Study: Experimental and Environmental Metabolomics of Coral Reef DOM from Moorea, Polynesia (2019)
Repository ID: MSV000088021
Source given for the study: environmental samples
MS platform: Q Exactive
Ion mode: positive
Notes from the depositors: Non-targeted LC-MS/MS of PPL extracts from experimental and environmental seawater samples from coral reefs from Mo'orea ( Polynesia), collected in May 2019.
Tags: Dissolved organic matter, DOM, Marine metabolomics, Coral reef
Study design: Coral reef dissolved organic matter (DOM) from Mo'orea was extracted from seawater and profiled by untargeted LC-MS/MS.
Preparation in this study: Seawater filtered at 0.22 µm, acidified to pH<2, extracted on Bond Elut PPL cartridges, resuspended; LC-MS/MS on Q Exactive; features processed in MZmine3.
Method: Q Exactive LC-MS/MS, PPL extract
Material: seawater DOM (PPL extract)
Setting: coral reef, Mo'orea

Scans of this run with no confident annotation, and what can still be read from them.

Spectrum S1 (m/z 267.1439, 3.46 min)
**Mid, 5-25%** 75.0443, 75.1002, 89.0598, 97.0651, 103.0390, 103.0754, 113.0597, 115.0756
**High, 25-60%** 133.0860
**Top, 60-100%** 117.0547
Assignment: C11H23O7+; most likely C11H22O7 as [M+H]+. No structure assigned. A better scan would help confirm this.

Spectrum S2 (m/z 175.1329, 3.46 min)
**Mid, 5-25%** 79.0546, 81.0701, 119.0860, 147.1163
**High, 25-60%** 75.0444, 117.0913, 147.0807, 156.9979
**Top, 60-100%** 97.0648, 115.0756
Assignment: Assigned ions: 117.0913 C6H13O2+, 115.0756 C6H11O2+, 97.0648 C6H9O+, 75.0444 C3H7O2+. C9H19O3+; most likely C9H18O3 as [M+H]+. No structure assigned.

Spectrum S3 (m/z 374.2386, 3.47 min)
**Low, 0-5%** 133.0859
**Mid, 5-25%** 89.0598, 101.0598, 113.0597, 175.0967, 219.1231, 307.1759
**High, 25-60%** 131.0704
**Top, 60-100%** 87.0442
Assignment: Fragment formulas: 131.0704 C6H11O3+, 87.0442 C4H7O2+. Tentative composition C15H36NO9+.
Possible structures for C15H32O9 [M+NH4]+ (probability): COC(O)COCCOCCOCCOCCOCCOCCO, p=0.41; not listed, p=0.59

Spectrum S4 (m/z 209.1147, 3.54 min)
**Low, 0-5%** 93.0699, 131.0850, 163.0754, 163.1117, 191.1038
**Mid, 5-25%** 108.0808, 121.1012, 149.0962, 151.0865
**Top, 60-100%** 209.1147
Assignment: Neutral losses: H2O to 191.1038. Tentative composition C10H18NaO3+. This spectrum alone may not be enough to confirm it.

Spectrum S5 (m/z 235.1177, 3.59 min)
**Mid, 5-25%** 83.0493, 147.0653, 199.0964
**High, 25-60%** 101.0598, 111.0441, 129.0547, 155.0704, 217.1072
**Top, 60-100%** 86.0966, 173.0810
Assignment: Neutral losses: H2O to 217.1072. Fragments with one fitting formula: 173.0810 C8H13O4+, 101.0598 C5H9O2+, 86.0966 C5H12N+. No confident formula. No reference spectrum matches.

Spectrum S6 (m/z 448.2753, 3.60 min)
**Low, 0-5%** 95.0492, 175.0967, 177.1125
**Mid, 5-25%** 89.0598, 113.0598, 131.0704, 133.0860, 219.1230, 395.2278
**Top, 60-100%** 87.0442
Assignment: Main product ions: 89.0598 C4H9O2+, 87.0442 C4H7O2+. Tentative composition C18H42NO11+.

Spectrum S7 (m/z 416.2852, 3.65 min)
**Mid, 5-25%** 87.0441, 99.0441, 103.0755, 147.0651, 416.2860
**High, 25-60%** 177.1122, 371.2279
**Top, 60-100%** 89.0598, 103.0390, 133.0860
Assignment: Neutral losses: C2H7N to 371.2279. C18H42NO9+; most likely C18H38O9 as [M+NH4]+. No structure assigned. Likely class: Organooxygen compounds.

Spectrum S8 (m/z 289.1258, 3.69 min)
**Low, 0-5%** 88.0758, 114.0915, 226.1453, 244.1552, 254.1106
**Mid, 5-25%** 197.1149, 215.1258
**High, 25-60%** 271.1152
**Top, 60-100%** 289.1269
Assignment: Neutral losses: H2O to 271.1152, C2H2O3 to 215.1258. Main product ions: 271.1152 C11H20NaO6+, 215.1258 C9H20NaO4+, 197.1149 C9H18NaO3+. Tentative composition C11H22NaO7+.

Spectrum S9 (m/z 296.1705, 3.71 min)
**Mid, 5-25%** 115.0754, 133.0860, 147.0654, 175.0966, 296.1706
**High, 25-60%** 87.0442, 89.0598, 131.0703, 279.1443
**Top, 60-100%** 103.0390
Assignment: Neutral losses: NH3 to 279.1443. Main product ions: 103.0390 C4H7O3+, 89.0598 C4H9O2+. Tentatively 1,4,7,10,13,16-hexaoxacyclooctadecan-2-one, O=C1COCCOCCOCCOCCOCCO1 (C12H22O7, [M+NH4]+).
Possible structures for C12H22O7 [M+NH4]+ (probability): 1,4,7,10,13,16-hexaoxacyclooctadecan-2-one, O=C1COCCOCCOCCOCCOCCO1, p=0.66; not listed, p=0.34

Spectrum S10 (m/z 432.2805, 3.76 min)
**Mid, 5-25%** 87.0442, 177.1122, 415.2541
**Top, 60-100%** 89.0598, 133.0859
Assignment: Neutral losses: NH3 to 415.2541. Main product ions: 415.2541 C18H39O10+, 177.1122 C8H17O4+, 133.0859 C6H13O3+, 89.0598 C4H9O2+, 87.0442 C4H7O2+. [M+NH4]+ of C18H38O10, probably Nonaethylene glycol, OCCOCCOCCOCCOCCOCCOCCOCCOCCO. Likely class: Organooxygen compounds.
Possible structures for C18H38O10 [M+NH4]+ (probability): Nonaethylene glycol, OCCOCCOCCOCCOCCOCCOCCOCCOCCO, p=0.88; not listed, p=0.12

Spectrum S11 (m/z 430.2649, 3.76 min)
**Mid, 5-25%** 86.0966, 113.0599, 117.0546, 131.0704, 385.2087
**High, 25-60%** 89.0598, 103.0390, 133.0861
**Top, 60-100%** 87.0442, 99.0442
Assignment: Fragment formulas: 103.0390 C4H7O3+, 99.0442 C5H7O2+, 87.0442 C4H7O2+. C18H40NO10+; most likely C18H36O10 as [M+NH4]+. No structure assigned.
Possible structures for C18H36O10 [M+NH4]+ (probability): CCOC(=O)COCCOCCOCCOCCOCCOCCOCCO, p=0.11; COC(=O)CCOCCOCCOCCOCCOCCOCCOCCO, p=0.06; not listed, p=0.83

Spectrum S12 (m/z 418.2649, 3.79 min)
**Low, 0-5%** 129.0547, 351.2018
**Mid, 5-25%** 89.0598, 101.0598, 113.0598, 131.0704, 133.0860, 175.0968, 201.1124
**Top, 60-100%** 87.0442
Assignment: Fragments: 175.0968 C8H15O4+, 133.0860 C6H13O3+, 131.0704 C6H11O3+, 113.0598 C6H9O2+, 89.0598 C4H9O2+, 87.0442 C4H7O2+. Tentatively COC(O)COCCOCCOCCOCCOCCOCCOCCO or a related isomer (C17H36O10, [M+NH4]+).
Possible structures for C17H36O10 [M+NH4]+ (probability): COC(O)COCCOCCOCCOCCOCCOCCOCCO, p=0.17; not listed, p=0.83

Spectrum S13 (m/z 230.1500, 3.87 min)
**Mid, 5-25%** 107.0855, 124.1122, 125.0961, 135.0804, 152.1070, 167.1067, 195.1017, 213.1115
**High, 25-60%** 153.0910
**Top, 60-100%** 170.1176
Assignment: Peaks explained: 170.1176 C9H16NO2+, 153.0910 C9H13O2+, 135.0804 C9H11O+, 107.0855 C8H11+. C10H20N3O3+; most likely C10H19N3O3 as [M+H]+. No structure assigned.
Possible structures for C10H19N3O3 [M+H]+ (probability): NC(=O)CCCCCCCC(=O)NC(N)=O (in silico), p=0.19; not listed, p=0.81

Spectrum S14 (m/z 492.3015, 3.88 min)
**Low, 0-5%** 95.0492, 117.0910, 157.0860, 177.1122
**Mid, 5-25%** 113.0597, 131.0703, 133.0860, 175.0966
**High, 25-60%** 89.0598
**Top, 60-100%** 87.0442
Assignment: Fragments: 133.0860 C6H13O3+, 113.0597 C6H9O2+, 89.0598 C4H9O2+, 87.0442 C4H7O2+. Tentatively OCCOCCOCCOCCOCCOOCCOCCOCCOCCOCCO or a related isomer (C20H42O12, [M+NH4]+). Likely class: Organooxygen compounds.
Possible structures for C20H42O12 [M+NH4]+ (probability): OCCOCCOCCOCCOCCOOCCOCCOCCOCCOCCO, p=0.20; not listed, p=0.80

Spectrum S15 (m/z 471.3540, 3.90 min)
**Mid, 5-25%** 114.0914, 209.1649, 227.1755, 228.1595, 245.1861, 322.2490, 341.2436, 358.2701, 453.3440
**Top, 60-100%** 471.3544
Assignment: Neutral losses: H2O to 453.3440. Fragment formulas: 228.1595 C12H22NO3+, 114.0914 C6H12NO+. Tentatively NCCCCCC(=O)NCCCCCC(=O)NCCCCCC(=O)NCCCCCC(=O)O (C24H46N4O5, [M+H]+). Likely class: Fatty Acyls.
Possible structures for C24H46N4O5 [M+H]+ (probability): NCCCCCC(=O)NCCCCCC(=O)NCCCCCC(=O)NCCCCCC(=O)O, p=0.60; not listed, p=0.40

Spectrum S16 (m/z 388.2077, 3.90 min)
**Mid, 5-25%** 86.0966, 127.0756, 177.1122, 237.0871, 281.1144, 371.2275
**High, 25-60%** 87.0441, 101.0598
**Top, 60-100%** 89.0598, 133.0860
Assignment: Fragments with one fitting formula: 133.0860 C6H13O3+, 101.0598 C5H9O2+, 89.0598 C4H9O2+. Candidate ion formulas, none certain: C17H30N3O7+ (score 0.37, explains 80%). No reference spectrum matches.

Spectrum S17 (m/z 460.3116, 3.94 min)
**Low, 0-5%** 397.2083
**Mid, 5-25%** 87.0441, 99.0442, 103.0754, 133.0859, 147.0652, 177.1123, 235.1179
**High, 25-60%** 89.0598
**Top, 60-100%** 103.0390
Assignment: Peaks explained: 147.0652 C6H11O4+, 133.0859 C6H13O3+, 103.0754 C5H11O2+, 103.0390 C4H7O3+, 89.0598 C4H9O2+, 87.0441 C4H7O2+. C20H46NO10+; most likely C20H42O10 as [M+NH4]+. No structure assigned. Likely class: Organooxygen compounds.
Possible structures for C20H42O10 [M+NH4]+ (probability): PEG-10EO, CCOCCOCCOCCOCCOCCOCCOCCOCCOCCO, p=0.12; not listed, p=0.88

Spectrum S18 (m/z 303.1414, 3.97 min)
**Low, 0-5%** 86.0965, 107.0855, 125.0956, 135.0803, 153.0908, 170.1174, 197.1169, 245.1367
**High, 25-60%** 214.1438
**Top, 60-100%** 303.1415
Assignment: Tentative composition C12H24NaO7+. Another ion of the same compound would help confirm this.

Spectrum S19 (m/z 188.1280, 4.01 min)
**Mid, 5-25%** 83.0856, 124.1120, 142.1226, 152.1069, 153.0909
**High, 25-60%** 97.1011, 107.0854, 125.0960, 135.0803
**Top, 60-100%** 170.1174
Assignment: Neutral losses: H2O to 170.1174, H2O + NH3 to 153.0909, 2 H2O to 152.1069, CH2O2 to 142.1226. Assigned ions: 170.1174 C9H16NO2+, 125.0960 C8H13O+. Tentatively 9-amino-9-oxononanoic acid, NC(=O)CCCCCCCC(=O)O (C9H17NO3, [M+H]+). Likely class: Fatty Acyls.
Possible structures for C9H17NO3 [M+H]+ (probability): 9-amino-9-oxononanoic acid, NC(=O)CCCCCCCC(=O)O, p=0.53; 8-amino-7-oxononanoic acid, CC(N)C(=O)CCCCCC(=O)O, p=0.07; 8-amino-2-methyl-8-oxooctanoic acid, CC(CCCCCC(N)=O)C(=O)O, p=0.05; not listed, p=0.35

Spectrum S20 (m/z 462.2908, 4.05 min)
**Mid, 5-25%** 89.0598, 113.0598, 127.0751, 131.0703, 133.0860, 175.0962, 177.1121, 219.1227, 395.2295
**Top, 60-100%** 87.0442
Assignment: Peaks explained: 131.0703 C6H11O3+, 113.0598 C6H9O2+, 89.0598 C4H9O2+, 87.0442 C4H7O2+. C19H44NO11+; most likely C19H40O11 as [M+NH4]+. No structure assigned. Likely class: Organooxygen compounds.
Possible structures for C19H40O11 [M+NH4]+ (probability): COC(O)COCCOCCOCCOCCOCCOCCOCCOCCO, p=0.18; OCCOCCOCCOCCOCCOCCOCCOCCOCCOCO, p=0.05; not listed, p=0.77

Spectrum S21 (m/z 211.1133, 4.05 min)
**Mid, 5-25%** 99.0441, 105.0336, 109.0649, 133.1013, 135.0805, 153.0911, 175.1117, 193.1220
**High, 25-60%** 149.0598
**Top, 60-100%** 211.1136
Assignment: Fragments with one fitting formula: 135.0805 C9H11O+, 133.1013 C10H13+, 109.0649 C7H9O+. No confident formula. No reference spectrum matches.

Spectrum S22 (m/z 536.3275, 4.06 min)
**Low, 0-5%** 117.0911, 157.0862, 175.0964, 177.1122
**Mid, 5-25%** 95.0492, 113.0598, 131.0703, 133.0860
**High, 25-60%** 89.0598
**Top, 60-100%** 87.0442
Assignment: Fragment formulas: 89.0598 C4H9O2+, 87.0442 C4H7O2+. C22H50NO13+; most likely C22H46O13 as [M+NH4]+. No structure assigned. Likely class: Organooxygen compounds.

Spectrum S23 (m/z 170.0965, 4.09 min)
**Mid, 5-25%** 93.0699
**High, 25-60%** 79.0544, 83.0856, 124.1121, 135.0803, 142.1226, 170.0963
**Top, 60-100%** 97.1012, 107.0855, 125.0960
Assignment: No confident formula. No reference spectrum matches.

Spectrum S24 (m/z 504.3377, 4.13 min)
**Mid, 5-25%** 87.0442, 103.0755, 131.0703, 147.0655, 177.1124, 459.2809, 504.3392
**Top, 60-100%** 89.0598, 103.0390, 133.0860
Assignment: Neutral losses: C2H7N to 459.2809. Peaks explained: 459.2809 C20H43O11+, 177.1124 C8H17O4+, 133.0860 C6H13O3+, 103.0390 C4H7O3+, 89.0598 C4H9O2+, 87.0442 C4H7O2+. C22H50NO11+; most likely C22H46O11 as [M+NH4]+. No structure assigned. Likely class: Organooxygen compounds.
Possible structures for C22H46O11 [M+NH4]+ (probability): CCOCCOCCOCCOCCOCCOCCOCCOCCOCCOCCO, p=0.30; not listed, p=0.70

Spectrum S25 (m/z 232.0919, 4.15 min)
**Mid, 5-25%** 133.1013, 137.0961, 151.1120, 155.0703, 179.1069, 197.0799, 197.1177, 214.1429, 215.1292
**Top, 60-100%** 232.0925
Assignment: No confident formula. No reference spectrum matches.

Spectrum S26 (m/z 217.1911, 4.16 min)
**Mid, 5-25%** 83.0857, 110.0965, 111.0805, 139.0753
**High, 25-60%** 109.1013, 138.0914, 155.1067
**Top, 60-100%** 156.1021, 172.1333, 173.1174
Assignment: Neutral losses: C2H7N to 172.1333. Fragments with one fitting formula: 172.1333 C9H18NO2+, 109.1013 C8H13+, 83.0857 C6H11+. No confident formula. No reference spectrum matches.

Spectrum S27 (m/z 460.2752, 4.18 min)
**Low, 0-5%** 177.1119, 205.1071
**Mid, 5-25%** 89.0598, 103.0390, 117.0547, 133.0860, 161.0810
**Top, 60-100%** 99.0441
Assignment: Main product ions: 133.0860 C6H13O3+, 99.0441 C5H7O2+, 89.0598 C4H9O2+. C19H42NO11+; most likely C19H38O11 as [M+NH4]+. No structure assigned.
Possible structures for C19H38O11 [M+NH4]+ (probability): O=C(O)CCOCCOCCOCCOCCOCCOCCOCCOCCO, p=0.30; O=C(CCOCCOCCOCCOCCOCCOCCOCCO)OCCO (in silico), p=0.08; not listed, p=0.62

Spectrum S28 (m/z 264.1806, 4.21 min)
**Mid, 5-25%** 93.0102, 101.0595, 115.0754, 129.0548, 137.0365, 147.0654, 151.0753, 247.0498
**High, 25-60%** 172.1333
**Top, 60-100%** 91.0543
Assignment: Tentative composition C12H26NO5+. A better scan would help confirm this.

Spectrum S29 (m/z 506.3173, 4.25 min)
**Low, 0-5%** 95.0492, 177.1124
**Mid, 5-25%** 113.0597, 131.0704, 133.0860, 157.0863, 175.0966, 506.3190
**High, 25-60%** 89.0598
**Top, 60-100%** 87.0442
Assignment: Fragment formulas: 133.0860 C6H13O3+, 113.0597 C6H9O2+, 89.0598 C4H9O2+, 87.0442 C4H7O2+. Tentative composition C21H48NO12+. Likely class: Organooxygen compounds.
Possible structures for C21H44O12 [M+NH4]+ (probability): OCCOCCOCC(COCCOCCO)(COCCOCCO)COCCOCCO, p=0.10; COC(O)COCCOCCOCCOCCOCCOCCOCCOCCOCCO, p=0.05; not listed, p=0.85

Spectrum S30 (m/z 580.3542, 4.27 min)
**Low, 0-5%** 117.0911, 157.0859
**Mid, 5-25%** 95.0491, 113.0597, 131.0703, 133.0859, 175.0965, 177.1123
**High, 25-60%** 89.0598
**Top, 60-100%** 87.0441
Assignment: Main product ions: 89.0598 C4H9O2+, 87.0441 C4H7O2+. Tentative composition C24H54NO14+. Likely class: Organooxygen compounds.
Possible structures for C24H50O14 [M+NH4]+ (probability): OCCOCCOCCOCCOCCOCCOCCOCCOCCOCCOCCOCCOO, p=0.20; OCCOCCOCCOCCOCCOCCOOCCOCCOCCOCCOCCOCCO, p=0.04; not listed, p=0.76
